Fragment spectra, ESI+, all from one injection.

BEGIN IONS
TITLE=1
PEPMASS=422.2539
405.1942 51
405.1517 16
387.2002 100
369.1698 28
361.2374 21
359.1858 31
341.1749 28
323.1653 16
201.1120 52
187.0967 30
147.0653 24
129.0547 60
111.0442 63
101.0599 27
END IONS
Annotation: By mass alone: 147.0653 C6H11O4+, 129.0547 C6H9O3+, 111.0442 C6H7O2+, 101.0599 C5H9O2+. No formula scored well. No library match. Retention 423 s.

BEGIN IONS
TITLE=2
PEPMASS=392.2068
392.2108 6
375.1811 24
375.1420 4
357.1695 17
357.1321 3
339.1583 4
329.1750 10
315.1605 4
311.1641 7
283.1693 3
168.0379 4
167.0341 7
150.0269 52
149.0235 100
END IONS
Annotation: Mass differences fit NH3 to 375.1811, H2O + NH3 to 357.1695. C21H30NO6+; most likely C21H26O6 as [M+NH4]+. No structure assigned. Estimated probability 0.88. Retention 432 s.

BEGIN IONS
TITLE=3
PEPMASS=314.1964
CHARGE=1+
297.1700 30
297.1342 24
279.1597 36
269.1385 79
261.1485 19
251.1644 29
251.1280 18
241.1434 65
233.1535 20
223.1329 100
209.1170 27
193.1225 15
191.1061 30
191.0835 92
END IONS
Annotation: Mass differences fit NH3 to 297.1700, H2O + NH3 to 279.1597, C2H7N to 269.1385, C3H9NO2 to 223.1329. Main product ions: 279.1597 C16H23O4+, 269.1385 C14H21O5+, 241.1434 C13H21O4+, 223.1329 C13H19O3+. Ion formula probably C16H28NO5+. Estimated probability 0.87. Retention 457 s.

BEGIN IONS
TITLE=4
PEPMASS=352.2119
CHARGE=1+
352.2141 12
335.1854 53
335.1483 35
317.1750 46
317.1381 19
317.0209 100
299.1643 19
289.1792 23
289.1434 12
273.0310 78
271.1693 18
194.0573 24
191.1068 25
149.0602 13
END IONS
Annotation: Mass differences fit NH3 to 335.1854, H2O + NH3 to 317.1750. Fragments: 335.1854 C19H27O5+, 317.1750 C19H25O4+, 299.1643 C19H23O3+, 289.1792 C18H25O3+, 271.1693 C18H23O2+, 191.1068 C12H15O2+. The ion is C19H30NO5+. Retention 463 s.

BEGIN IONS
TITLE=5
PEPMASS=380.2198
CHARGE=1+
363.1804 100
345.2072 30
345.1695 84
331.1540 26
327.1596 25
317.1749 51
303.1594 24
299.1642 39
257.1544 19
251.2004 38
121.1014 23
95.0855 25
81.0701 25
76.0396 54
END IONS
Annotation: By mass alone: 121.1014 C9H13+, 95.0855 C7H11+, 81.0701 C6H9+, 76.0396 C2H6NO2+. No formula scored well. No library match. Retention 489 s.

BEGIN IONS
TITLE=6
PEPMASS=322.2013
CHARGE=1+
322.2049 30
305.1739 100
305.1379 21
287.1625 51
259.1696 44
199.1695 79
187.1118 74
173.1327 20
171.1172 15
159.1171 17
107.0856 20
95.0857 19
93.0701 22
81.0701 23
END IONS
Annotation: Mass differences fit NH3 to 305.1739. Main product ions: 259.1696 C17H23O2+, 199.1695 C12H23O2+, 187.1118 C13H15O+, 107.0856 C8H11+, 93.0701 C7H9+, 81.0701 C6H9+. C18H28NO4+; most likely C18H24O4 as [M+NH4]+. No structure assigned. Estimated probability 0.93. Retention 489 s.
Structure candidates for C18H24O4 [M+NH4]+, most likely first: C=C1CCC(C2CC(=O)OC2=O)C(=O)CCC2C1CC2(C)C (0.11) | other (0.89)

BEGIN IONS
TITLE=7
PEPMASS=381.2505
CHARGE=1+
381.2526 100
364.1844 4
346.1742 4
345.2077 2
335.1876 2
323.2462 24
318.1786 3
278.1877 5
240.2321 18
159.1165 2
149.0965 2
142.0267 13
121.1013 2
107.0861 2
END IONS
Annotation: Mass differences fit C2H8NO4P to 240.2321. By mass alone: 159.1165 C12H15+, 149.0965 C10H13O+, 121.1013 C9H13+, 107.0861 C8H11+. No formula scored well. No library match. Retention 495 s.

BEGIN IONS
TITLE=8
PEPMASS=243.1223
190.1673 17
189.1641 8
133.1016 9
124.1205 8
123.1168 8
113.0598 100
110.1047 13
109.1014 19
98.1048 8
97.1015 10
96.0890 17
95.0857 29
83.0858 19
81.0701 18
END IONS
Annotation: Mass differences fit C6H10O5 to 81.0701. Ion formula probably C12H19O5+. Estimated probability 0.63. Retention 496 s.
Structure candidates for C12H18O5 [M+H]+, most likely first: C=C(C)C(=O)OCCOCCOC(=O)C(=C)C (0.13) | other (0.87)

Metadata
Source given for the study: Ocean Environmental Samples
Mass spectrometer: Q Exactive
Method: Q Exactive LC-MS
Data set: 220420 PlumesBlooms EnvMetabOrbi
Tags: Ocean
Repository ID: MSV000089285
